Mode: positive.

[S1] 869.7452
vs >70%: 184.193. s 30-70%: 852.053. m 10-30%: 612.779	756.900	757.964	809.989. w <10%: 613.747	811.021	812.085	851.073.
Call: Best ion formula, uncertain: C51H102N2O6P+. This scan alone may not settle the call. Retention 66.8 min.

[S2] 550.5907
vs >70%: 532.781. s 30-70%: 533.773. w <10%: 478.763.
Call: Best ion formula, uncertain: C37H76NO+. Retention 66.9 min.

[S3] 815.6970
vs >70%: 184.109 [C6H19NO3P+]. s 30-70%: 797.978. m 10-30%: 630.869. w <10%: 392.434	393.480	756.032	759.953	780.152	797.094.
Call: A weak lead: SM 42:1;O2, C47H96N2O6P, [M]+. Retention 66.7 min.

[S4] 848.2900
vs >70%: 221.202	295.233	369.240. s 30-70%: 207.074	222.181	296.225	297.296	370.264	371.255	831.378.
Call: Likely siloxane background ion. This scan alone may not settle the call. Retention 66.7 min.

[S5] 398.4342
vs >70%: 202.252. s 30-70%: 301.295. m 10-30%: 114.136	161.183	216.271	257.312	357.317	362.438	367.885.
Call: Composition C26H56NO+; not identified further. This scan alone may not settle the call. Much of the strong signal is not assigned to this ion. Retention 66.5 min.

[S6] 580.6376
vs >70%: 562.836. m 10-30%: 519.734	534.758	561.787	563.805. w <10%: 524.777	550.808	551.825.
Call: Composition C39H82NO+; not identified further. This scan alone may not settle the call. Retention 66.7 min.

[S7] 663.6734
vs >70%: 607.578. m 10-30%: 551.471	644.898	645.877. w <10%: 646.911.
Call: Likely inorganic or metal-containing ion. Retention 66.6 min.

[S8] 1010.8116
vs >70%: 310.310 [C20H40NO+]	603.534 [C39H71O4+]. s 30-70%: 95.086 [C7H11+]	97.101 [C7H13+]	109.101 [C8H13+]	121.101 [C9H13+]	135.117 [C10H15+]	154.026 [C3H9NO4P+]	265.252 [C18H33O+]. m 10-30%: 149.132 [C11H17+].
Call: C59H113NO9P+; most likely C59H112NO9P as [M+H]+. No structure assigned. Likely class: Glycerophospholipids. Retention 66.8 min.
Chance of each structure for C59H112NO9P [M+H]+: CCCCCCCCC=CCCCCCCCC(=O)OCC(COP(=O)(O)OCCNC(=O)CCCCCCCCCCCCCCCCC)OC(=O)CCCCCCCC=CCCCCCCCC, p=0.43; not listed, p=0.57

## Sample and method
Species: Homo sapiens
Acquired on: LTQ Orbitrap Velos
Preparation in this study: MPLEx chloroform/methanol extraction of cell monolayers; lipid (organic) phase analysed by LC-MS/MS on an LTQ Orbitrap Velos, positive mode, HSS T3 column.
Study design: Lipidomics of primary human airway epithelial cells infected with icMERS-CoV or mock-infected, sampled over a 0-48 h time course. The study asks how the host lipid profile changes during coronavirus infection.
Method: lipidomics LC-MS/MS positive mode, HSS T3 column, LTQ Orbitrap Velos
Treatment: icMERS-CoV infection
Material: primary human airway epithelial cells
Time: 0 h
Title: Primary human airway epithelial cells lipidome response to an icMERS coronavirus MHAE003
